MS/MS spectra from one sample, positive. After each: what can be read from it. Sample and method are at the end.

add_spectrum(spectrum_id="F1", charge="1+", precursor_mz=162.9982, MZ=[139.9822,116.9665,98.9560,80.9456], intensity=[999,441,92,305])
Reads as inorganic or metal-containing ion. Estimated probability 0.80. Retention 3.1 min.

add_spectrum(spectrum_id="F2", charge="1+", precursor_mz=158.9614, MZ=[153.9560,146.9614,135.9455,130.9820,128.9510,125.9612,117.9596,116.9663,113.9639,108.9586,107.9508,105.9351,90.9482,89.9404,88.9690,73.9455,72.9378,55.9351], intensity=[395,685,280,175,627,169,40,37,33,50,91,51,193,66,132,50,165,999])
Reads as inorganic or metal-containing ion. Estimated probability 0.80. Retention 3.1 min.

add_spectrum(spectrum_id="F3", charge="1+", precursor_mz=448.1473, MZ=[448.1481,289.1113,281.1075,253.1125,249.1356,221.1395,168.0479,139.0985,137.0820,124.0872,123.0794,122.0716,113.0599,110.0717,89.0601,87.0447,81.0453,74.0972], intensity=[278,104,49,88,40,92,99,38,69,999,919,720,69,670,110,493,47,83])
By mass alone: 124.0872 C6H10N3+, 122.0716 C6H8N3+, 113.0599 C6H9O2+, 110.0717 C5H8N3+, 89.0601 C4H9O2+, 87.0447 C4H7O2+. Candidate ion formulas, none certain: C20H26N5O3S2+ 0.38. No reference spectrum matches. Retention 3.1 min.

add_spectrum(spectrum_id="F4", charge="1+", precursor_mz=497.2571, MZ=[497.2560,479.2467,465.2310,303.3401,164.7937,146.1631,79.9806,74.0969,61.9521], intensity=[970,999,142,43,37,40,36,40,35], assignment=["precursor","C20H40NaO11+ loss of H2O","C19H38NaO11+ loss of CH4O","","","","","",""])
Tentatively OCCOCCOCCOCCOCCOOCCOCCOCCOCCOCCO or a related isomer (C20H42O12, [M+Na]+). This ion alone may not settle the call. Estimated probability 0.52. Retention 3.1 min.

add_spectrum(spectrum_id="F5", charge="1+", precursor_mz=238.1802, MZ=[238.1801,223.1565,217.1564,193.1222,182.1179,175.1118,165.1273,151.0752,147.1166,137.1324,137.0598,135.0804,125.0598,118.0323,60.0530,59.0498,58.0658,57.0706], intensity=[999,109,100,559,147,161,45,53,51,43,690,29,35,39,31,92,401,133], assignment=["precursor","C13H21NO2+•","","C12H17O2+ loss of C2H7N","C10H16NO2+ loss of C4H8","C12H15O+ loss of C2H9NO","C11H17O+ loss of C3H7NO","C9H11O2+ loss of C5H13N","C11H15+ loss of C3H9NO2","C10H17+ loss of C4H7NO2","C8H9O2+ loss of C6H15N","C9H11O+ loss of C5H13NO","C7H9O2+ loss of C7H15N","","","C3H7O+ loss of C11H17NO","C3H8N+ loss of C11H16O2","C4H9+ loss of C10H15NO2"])
C14H24NO2+; most likely C14H23NO2 as [M+H]+. No structure assigned. Estimated probability 0.72. Retention 3.2 min.

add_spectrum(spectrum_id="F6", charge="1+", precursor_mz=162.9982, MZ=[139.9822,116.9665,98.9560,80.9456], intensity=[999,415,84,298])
Reads as inorganic or metal-containing ion. Estimated probability 0.80. Retention 3.2 min.

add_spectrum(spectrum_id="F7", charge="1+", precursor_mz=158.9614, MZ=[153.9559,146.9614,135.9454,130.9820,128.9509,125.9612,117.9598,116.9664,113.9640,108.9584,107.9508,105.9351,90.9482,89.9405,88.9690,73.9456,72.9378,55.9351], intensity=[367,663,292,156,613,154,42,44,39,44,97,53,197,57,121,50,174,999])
Reads as inorganic or metal-containing ion. Estimated probability 0.80. Retention 3.2 min.

add_spectrum(spectrum_id="F8", charge="1+", precursor_mz=171.1493, MZ=[171.1496,148.9767,143.1184,125.0967,112.0761,111.0807,107.0858,97.0653,93.0704,89.0715,83.0862,81.0705,79.0549,72.0450,71.0496,69.0705,67.0550,55.0549], intensity=[857,81,45,30,48,42,37,127,61,999,253,24,25,946,71,63,26,151], assignment=["precursor","","C7H15N2O+ loss of C2H4","","C6H10NO+ loss of C3H9N","C7H11O+ loss of C2H8N2","","C6H9O+ loss of C3H10N2","C7H9+ loss of C2H10N2O","C3H9N2O+ loss of C6H10","C6H11+ loss of C3H8N2O","","","C3H6NO+ loss of C6H13N","C4H7O+ loss of C5H12N2","C5H9+ loss of C4H10N2O","","C4H7+ loss of C5H12N2O"])
C9H19N2O+; most likely C9H18N2O as [M+H]+. No structure assigned. Estimated probability 0.90. Retention 3.2 min.
Structure candidates for C9H18N2O [M+H]+, most likely first: 3-Cyclohexyl-1,1-dimethylurea, CN(C)C(=O)NC1CCCCC1: 0.48; none of these: 0.52

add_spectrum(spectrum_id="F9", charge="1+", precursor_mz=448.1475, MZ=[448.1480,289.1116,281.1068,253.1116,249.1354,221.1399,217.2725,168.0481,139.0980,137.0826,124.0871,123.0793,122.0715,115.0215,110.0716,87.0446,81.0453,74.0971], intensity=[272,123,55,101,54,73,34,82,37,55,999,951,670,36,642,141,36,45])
By mass alone: 137.0826 C6H9N4+, 124.0871 C6H10N3+, 122.0715 C6H8N3+, 110.0716 C5H8N3+, 87.0446 C4H7O2+. Candidate ion formulas, none certain: C20H26N5O3S2+ 0.33. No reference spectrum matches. Retention 3.2 min.

add_spectrum(spectrum_id="F10", charge="1+", precursor_mz=550.3439, MZ=[217.0947,189.1125,177.1122,145.0860,133.0860,101.0601,99.0444,89.0602,87.0444,74.0969,59.0497,57.0342], intensity=[38,27,72,152,509,150,20,999,80,27,24,77], assignment=["","","C8H17O4+","C7H13O3+","C6H13O3+","C5H9O2+","","C4H9O2+","C4H7O2+","","","C3H5O+"])
Tentatively OCCOCCOCCOCC(COCCOCCO)(COCCOCCO)COCCOCCO or a related isomer (C23H48O13, [M+NH4]+). Estimated probability 0.51. Retention 3.3 min.

add_spectrum(spectrum_id="F11", charge="1+", precursor_mz=318.2640, MZ=[318.2637,303.3278,300.2534,300.1726,282.2424,154.1225,109.1014,106.0865,102.0917,95.0861,88.0762,83.0859,81.0704,74.0971,70.0657,69.0706,67.0549,57.0707], intensity=[818,79,999,57,224,61,82,235,53,58,279,88,117,832,67,76,56,67], assignment=["precursor","","","","","C9H16NO+ loss of C8H20O3","C8H13+","","","C7H11+","","C6H11+","C6H9+","","","C5H9+","C5H7+","C4H9+"])
Composition C17H36NO4+; not identified further. Estimated probability 0.98. Retention 3.3 min.

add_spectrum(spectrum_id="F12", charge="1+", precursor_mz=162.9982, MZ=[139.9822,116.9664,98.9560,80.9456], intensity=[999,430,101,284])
Reads as inorganic or metal-containing ion. Estimated probability 0.80. Retention 3.3 min.

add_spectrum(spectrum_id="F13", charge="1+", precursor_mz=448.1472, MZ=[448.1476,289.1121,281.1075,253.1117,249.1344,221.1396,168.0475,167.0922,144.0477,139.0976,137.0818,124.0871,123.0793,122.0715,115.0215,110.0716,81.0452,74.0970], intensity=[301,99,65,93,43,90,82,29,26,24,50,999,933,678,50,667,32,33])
By mass alone: 124.0871 C6H10N3+, 122.0715 C6H8N3+, 110.0716 C5H8N3+. No formula scored well. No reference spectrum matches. Retention 3.3 min.

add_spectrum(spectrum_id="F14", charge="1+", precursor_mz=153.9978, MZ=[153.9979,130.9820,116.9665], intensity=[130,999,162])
Reads as inorganic or metal-containing ion. Estimated probability 0.80. Retention 3.3 min.

add_spectrum(spectrum_id="F15", charge="1+", precursor_mz=172.1332, MZ=[155.1066,154.1227,148.9771,137.0963,130.9665,125.9612,119.0858,109.1015,107.9508,95.0859,89.9403,83.0859,81.0704,72.0450,71.0497,67.0549,59.0499,55.0550], intensity=[62,45,426,55,114,101,67,999,109,82,126,66,84,37,44,728,56,43], assignment=["C9H15O2+ loss of NH3","C9H16NO+ loss of H2O","","C9H13O+ loss of H2O + NH3","","","C9H11+ loss of 2 H2O + NH3","C8H13+ loss of CH5NO2","","C7H11+ loss of C2H7NO2","","C6H11+ loss of C3H7NO2","C6H9+ loss of C3H9NO2","","C4H7O+ loss of C5H11NO","C5H7+ loss of C4H11NO2","C3H7O+ loss of C6H11NO","C4H7+ loss of C5H11NO2"])
C9H18NO2+; most likely C9H14O2 as [M+NH4]+. No structure assigned. Estimated probability 0.89. Retention 3.3 min.

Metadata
MS platform: Q Exactive HF
Preparation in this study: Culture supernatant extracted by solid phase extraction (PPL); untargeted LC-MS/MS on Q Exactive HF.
Study design: Exo-metabolomics of culture supernatant from iron oxidizing bacteria, compared with medium blanks. Supernatants were solid phase extracted and analysed by untargeted LC-MS/MS.
Sample: extract: solid phase extraction (PPL); run type: medium control
Study: Iron Oxidizing Bacteria Exo-Metabolomics
